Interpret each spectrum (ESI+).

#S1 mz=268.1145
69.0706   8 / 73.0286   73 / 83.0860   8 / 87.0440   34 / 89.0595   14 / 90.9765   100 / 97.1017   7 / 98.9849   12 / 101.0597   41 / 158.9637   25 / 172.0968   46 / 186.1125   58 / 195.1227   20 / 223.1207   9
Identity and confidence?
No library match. No confident formula. Observed at 375 s.

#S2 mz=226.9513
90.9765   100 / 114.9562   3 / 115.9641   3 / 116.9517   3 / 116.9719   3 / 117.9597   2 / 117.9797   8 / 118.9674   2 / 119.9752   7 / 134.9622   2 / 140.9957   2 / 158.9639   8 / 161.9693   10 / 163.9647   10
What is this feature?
Likely inorganic or metal-containing ion. Confidence 0.80. Observed at 390 s.

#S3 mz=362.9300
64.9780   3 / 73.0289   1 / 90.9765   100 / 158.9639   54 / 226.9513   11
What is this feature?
Likely salt cluster ion: C2H9O10SNa6+. Confidence 0.97. Observed at 379 s.

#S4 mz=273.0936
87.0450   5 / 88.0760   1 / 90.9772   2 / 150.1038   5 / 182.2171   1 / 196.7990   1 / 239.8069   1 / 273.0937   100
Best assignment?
Best ion formula, uncertain: C10H18NaO7+. Another ion of the same compound would help confirm this. Confidence 0.72. Observed at 388 s.
Peak formulas, by exact mass: 273.0937 C10H18NaO7+ (precursor) | 87.0450 C4H7O2+

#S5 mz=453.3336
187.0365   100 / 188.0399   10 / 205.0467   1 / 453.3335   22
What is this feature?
Best ion formula, uncertain: C28H46NaO3+. Confidence 0.58. Observed at 380 s.
Chance of each structure for C28H46O3 [M+Na]+: Cc1c(O)cc2c(c1C=O)OC(C)(CCCC(C)CCCC(C)CCCC(C)C)CC2 0.11 | Cc1cc(O)c(C=O)c2c1OC(C)(CCCC(C)CCCC(C)CCCC(C)C)CC2 0.10 | CC(=O)c1c(O)ccc2c1OC(C)(CCCC(C)CCCC(C)CCCC(C)C)CC2 0.06 | CC(=O)c1cc2c(cc1O)OC(C)(CCCC(C)CCCC(C)CCCC(C)C)CC2 0.04 | none of these 0.69
Peak formulas, by exact mass: 453.3335 C28H46NaO3+ (precursor) | 187.0365 C9H8NaO3+

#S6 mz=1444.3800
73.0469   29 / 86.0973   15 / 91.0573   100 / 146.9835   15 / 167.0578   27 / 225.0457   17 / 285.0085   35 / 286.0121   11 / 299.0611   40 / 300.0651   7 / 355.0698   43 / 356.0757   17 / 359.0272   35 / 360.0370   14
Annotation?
Likely siloxane background ion. Confidence 0.95. Observed at 387 s.

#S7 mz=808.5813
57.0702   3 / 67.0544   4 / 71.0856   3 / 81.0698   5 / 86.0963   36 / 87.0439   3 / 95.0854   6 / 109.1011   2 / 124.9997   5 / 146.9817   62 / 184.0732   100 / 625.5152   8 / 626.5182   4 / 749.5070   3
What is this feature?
Best ion formula, uncertain: C44H84NNaO8P+. Confidence 0.52. Observed at 377 s.
Peak formulas, by exact mass: 146.9817 C2H5NaO4P+ | 95.0854 C7H11+ | 86.0963 C5H12N+ | 81.0698 C6H9+

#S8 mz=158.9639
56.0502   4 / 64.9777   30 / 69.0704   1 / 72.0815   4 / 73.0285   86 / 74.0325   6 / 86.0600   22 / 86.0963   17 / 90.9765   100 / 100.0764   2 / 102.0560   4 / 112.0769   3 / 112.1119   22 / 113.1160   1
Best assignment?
Likely inorganic or metal-containing ion. A better scan would help confirm this. Confidence 0.64. Observed at 372 s.

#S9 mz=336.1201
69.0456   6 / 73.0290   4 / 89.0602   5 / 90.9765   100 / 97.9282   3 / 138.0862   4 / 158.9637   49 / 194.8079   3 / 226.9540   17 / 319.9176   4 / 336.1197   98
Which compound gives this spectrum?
Best ion formula, uncertain: C18H19NNaO4+. Another ion of the same compound would help confirm this. Some main peaks are unassigned, so the spectrum may be mixed. Observed at 374 s.

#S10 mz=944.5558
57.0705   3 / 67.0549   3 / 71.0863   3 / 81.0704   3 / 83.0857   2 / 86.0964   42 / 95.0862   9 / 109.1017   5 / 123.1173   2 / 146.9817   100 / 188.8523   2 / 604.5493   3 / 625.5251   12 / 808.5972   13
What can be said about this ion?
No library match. No confident formula. Observed at 382 s.

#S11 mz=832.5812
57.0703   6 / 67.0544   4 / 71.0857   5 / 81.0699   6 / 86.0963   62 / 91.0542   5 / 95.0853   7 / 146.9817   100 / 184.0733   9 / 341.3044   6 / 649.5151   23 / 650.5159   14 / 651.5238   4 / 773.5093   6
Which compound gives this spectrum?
Likely formula C46H84NO8P ([M+Na]+, ion C46H84NNaO8P+). Confidence 0.85. Observed at 377 s.
Peak formulas, by exact mass: 773.5093 C43H75NaO8P+ (loss of C3H9N) | 341.3044 C21H41O3+ | 146.9817 C2H5NaO4P+ | 95.0853 C7H11+ | 91.0542 C7H7+ | 86.0963 C5H12N+ | 81.0699 C6H9+ | 71.0857 C5H11+ | 67.0544 C5H7+ | 57.0703 C4H9+

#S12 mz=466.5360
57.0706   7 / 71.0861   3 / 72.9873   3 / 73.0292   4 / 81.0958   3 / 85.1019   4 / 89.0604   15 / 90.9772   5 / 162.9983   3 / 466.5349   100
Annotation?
Best ion formula, uncertain: C32H68N+. A better scan would help confirm this. Observed at 389 s.

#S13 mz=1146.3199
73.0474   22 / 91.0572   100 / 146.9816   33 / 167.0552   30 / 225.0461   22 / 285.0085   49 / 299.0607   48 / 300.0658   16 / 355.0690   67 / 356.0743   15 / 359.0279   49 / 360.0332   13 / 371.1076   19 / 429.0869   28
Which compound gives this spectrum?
Likely siloxane background ion. Confidence 0.95. Observed at 374 s.

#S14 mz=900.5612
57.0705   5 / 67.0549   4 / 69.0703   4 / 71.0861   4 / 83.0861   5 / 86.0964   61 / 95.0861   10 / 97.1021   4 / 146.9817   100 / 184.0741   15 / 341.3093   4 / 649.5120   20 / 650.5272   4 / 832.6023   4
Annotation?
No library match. No confident formula. Observed at 391 s.

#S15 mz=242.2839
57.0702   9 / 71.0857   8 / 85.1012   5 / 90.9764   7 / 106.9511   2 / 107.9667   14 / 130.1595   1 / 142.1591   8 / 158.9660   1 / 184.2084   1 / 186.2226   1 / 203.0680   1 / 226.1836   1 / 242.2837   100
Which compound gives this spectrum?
Composition C16H36N+; not identified further. Confidence 0.99. Observed at 385 s.
Peak formulas, by exact mass: 242.2837 C16H36N+ (precursor) | 186.2226 C12H28N+ (loss of C4H8) | 142.1591 C9H20N+ | 130.1595 C8H20N+ | 85.1012 C6H13+ | 71.0857 C5H11+ | 57.0702 C4H9+

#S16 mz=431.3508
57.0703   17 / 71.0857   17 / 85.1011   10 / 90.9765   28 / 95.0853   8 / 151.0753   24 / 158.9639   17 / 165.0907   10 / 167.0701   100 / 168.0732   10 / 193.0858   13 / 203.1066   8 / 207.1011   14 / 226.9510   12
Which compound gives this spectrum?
Best ion formula, uncertain: C28H47O3+. Confidence 0.78. Observed at 377 s.
Chance of each structure for C28H46O3 [M+H]+: CC(=CCC1=C(O)C(C)=C(C)C(=O)C1=O)CCCC(C)CCCC(C)CCCC(C)C 0.14 | CC1=C(C)C2=C(CCC(C)(CCCC(C)CCCC(C)CCCC(C)C)O2)C(=O)C1=O 0.12 | none of these 0.74
Peak formulas, by exact mass: 207.1011 C12H15O3+ | 203.1066 C13H15O2+ | 193.0858 C11H13O3+ | 167.0701 C9H11O3+ | 165.0907 C10H13O2+ | 151.0753 C9H11O2+ | 95.0853 C7H11+ | 85.1011 C6H13+ | 71.0857 C5H11+ | 57.0703 C4H9+

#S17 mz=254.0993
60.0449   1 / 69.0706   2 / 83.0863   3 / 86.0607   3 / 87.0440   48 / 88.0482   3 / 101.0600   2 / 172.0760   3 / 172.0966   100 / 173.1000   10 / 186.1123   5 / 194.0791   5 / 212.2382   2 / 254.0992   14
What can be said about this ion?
Tentatively 2-[acetyl(2-acetyloxyethyl)amino]ethyl acetate, CC(=O)OCCN(CCOC(C)=O)C(C)=O (C10H17NO5, [M+Na]+). Confidence 0.65. Observed at 370 s.
Chance of each structure for C10H17NO5 [M+Na]+: 2-[acetyl(2-acetyloxyethyl)amino]ethyl acetate, CC(=O)OCCN(CCOC(C)=O)C(C)=O 0.65 | none of these 0.35
Peak formulas, by exact mass: 254.0992 C10H17NNaO5+ (precursor) | 194.0791 C8H13NNaO3+ (loss of C2H4O2) | 186.1123 C9H16NO3+ (loss of CHNaO2) | 172.0966 C8H14NO3+ (loss of C2H3NaO2) | 87.0440 C4H7O2+

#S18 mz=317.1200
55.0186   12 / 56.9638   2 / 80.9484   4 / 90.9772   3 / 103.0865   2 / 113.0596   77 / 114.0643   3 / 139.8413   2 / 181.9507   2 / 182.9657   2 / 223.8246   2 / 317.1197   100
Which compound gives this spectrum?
Best ion formula, uncertain: C12H22NaO8+. Another ion of the same compound would help confirm this. Confidence 0.86. Observed at 392 s.
Peak formulas, by exact mass: 317.1197 C12H22NaO8+ (precursor) | 113.0596 C6H9O2+ | 55.0186 C3H3O+

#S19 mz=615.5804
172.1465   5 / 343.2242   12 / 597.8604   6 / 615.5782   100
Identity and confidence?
Best ion formula, uncertain: C38H76N2NaO2+. Another ion of the same compound would help confirm this. Observed at 389 s.

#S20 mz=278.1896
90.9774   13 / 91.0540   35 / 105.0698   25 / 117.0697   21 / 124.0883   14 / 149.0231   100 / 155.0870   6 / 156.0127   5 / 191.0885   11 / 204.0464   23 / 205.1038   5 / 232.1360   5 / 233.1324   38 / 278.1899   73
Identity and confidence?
Composition C20H24N+; not identified further. Observed at 378 s.

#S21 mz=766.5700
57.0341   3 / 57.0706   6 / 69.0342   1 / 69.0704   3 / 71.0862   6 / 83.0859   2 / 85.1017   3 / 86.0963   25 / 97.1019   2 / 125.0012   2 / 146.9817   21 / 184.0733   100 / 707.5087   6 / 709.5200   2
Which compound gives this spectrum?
Best ion formula, uncertain: C44H81NO7P+. Confidence 0.79. Observed at 379 s.
Peak formulas, by exact mass: 184.0733 C5H15NO4P+ | 86.0963 C5H12N+ | 71.0862 C5H11+ | 57.0706 C4H9+

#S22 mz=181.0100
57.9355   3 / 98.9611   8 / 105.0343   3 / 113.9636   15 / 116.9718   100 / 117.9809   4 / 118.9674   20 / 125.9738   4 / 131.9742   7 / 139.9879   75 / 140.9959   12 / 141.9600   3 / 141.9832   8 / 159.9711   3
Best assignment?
Likely inorganic or metal-containing ion. A better scan would help confirm this. Confidence 0.74. Observed at 381 s.

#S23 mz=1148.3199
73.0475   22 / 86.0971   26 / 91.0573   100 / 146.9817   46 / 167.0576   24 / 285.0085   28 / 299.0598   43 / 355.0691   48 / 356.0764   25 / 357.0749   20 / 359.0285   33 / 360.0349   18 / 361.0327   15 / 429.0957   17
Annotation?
Likely siloxane background ion. Confidence 0.95. Observed at 372 s.

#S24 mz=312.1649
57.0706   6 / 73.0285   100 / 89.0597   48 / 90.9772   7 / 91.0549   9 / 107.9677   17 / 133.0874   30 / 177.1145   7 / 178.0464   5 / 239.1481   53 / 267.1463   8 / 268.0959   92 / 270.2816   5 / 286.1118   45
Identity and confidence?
Best ion formula, uncertain: C12H26NO8+. Confidence 0.82. Observed at 376 s.
Peak formulas, by exact mass: 239.1481 C10H23O6+ (loss of C2H3NO2) | 91.0549 C7H7+ | 89.0597 C4H9O2+ | 73.0285 C3H5O2+ | 57.0706 C4H9+

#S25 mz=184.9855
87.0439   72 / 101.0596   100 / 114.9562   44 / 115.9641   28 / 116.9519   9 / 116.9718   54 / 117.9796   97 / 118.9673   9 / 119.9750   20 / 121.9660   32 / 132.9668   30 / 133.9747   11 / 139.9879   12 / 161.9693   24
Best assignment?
Likely inorganic or metal-containing ion. Confidence 0.80. Observed at 373 s.

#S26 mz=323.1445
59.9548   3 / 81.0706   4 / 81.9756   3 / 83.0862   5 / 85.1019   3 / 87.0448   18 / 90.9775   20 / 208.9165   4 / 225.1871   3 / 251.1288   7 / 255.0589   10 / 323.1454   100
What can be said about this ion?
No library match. No confident formula. Observed at 373 s.

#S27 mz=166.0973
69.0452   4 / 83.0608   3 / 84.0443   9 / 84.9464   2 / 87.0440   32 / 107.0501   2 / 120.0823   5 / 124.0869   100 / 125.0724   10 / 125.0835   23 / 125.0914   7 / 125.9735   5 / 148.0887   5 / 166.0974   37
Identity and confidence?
Likely formula C8H11N3O ([M+H]+, ion C8H12N3O+). A better scan would help confirm this. Confidence 0.82. Observed at 385 s.
Chance of each structure for C8H11N3O [M+H]+: N-(2,5-dimethylpyrimidin-4-yl)acetamide, CC(=O)Nc1nc(C)ncc1C (in silico) 0.08 | CC(=O)Nc1cnc(C)nc1C (in silico) 0.04 | CC(=O)Nc1nc(C)cnc1C (in silico) 0.03 | none of these 0.85
Peak formulas, by exact mass: 166.0974 C8H12N3O+ (precursor) | 124.0869 C6H10N3+ (loss of C2H2O) | 84.0443 C4H6NO+ (loss of C4H6N2) | 69.0452 C3H5N2+ (loss of C5H7NO)

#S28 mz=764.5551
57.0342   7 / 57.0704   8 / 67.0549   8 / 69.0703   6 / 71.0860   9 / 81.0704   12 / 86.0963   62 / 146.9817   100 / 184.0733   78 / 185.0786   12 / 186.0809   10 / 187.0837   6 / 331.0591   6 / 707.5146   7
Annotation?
A weak lead: PC O-34:3, C42H80NO7P, [M+Na]+. Confidence 0.82. Observed at 390 s.
Peak formulas, by exact mass: 146.9817 C2H5NaO4P+ | 86.0963 C5H12N+ | 81.0704 C6H9+ | 71.0860 C5H11+ | 69.0703 C5H9+ | 67.0549 C5H7+ | 57.0704 C4H9+ | 57.0342 C3H5O+

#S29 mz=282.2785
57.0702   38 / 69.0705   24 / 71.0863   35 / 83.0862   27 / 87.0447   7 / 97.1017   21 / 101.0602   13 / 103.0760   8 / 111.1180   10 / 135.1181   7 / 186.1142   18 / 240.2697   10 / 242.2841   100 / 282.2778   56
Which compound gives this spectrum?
Best ion formula, uncertain: C18H36NO+. Confidence 0.61. Observed at 376 s.
Chance of each structure for C18H37NO2 [M+H-H2O]+: N-[(2S,3R)-3-hydroxyhexadecan-2-yl]acetamide, CCCCCCCCCCCCCC(O)C(C)NC(C)=O 0.16 | N-(16-hydroxyhexadecyl)acetamide, CC(=O)NCCCCCCCCCCCCCCCCO 0.05 | N-(1-hydroxyhexadecan-2-yl)acetamide, CCCCCCCCCCCCCCC(CO)NC(C)=O 0.03 | none of these 0.76
Peak formulas, by exact mass: 282.2778 C18H36NO+ (precursor) | 240.2697 C16H34N+ (loss of C2H2O) | 111.1180 C8H15+ | 97.1017 C7H13+ | 83.0862 C6H11+ | 71.0863 C5H11+ | 69.0705 C5H9+ | 57.0702 C4H9+

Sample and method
Instrument: Q Exactive
Method: C18 RP-UHPLC, positive mode, Q Exactive
Run type: blank
Dataset: ONR HumanStudy
Tags: Sleep
